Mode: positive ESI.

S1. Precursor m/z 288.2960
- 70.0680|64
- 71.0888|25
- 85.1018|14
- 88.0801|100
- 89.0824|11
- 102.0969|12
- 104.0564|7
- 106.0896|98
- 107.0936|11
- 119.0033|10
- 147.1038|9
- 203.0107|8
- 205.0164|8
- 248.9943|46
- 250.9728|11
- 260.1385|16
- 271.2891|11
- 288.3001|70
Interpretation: By mass alone: 85.1018 C6H13+. No formula scored well. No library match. Eluted at 15.4 min.

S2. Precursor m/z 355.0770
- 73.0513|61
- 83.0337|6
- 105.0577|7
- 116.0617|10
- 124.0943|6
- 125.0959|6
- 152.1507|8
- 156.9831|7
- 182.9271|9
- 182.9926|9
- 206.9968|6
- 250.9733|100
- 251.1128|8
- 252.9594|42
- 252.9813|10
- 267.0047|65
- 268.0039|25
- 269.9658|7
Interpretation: Reads as inorganic or metal-containing ion. Eluted at 15.4 min.

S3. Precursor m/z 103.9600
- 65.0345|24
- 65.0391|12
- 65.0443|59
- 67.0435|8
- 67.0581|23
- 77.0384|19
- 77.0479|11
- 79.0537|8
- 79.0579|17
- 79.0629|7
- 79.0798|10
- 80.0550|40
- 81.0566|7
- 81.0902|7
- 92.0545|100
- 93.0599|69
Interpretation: No formula scored well. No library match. Eluted at 16.7 min.

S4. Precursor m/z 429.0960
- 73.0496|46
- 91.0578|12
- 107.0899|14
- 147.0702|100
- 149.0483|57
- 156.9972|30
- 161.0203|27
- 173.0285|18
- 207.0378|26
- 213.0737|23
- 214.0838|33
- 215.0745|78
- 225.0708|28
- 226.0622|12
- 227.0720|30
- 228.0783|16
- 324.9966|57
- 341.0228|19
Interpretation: No formula scored well. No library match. Eluted at 16.2 min.

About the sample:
Species: Burkholderia glumae
MS platform: Xevo G2 Q-Tof
Preparation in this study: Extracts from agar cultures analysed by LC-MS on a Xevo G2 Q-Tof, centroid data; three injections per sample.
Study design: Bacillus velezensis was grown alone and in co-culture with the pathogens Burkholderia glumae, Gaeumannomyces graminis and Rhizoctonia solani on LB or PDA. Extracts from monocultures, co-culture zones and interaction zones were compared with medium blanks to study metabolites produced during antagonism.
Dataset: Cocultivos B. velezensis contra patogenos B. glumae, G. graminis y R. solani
Tags: coculture
Accession: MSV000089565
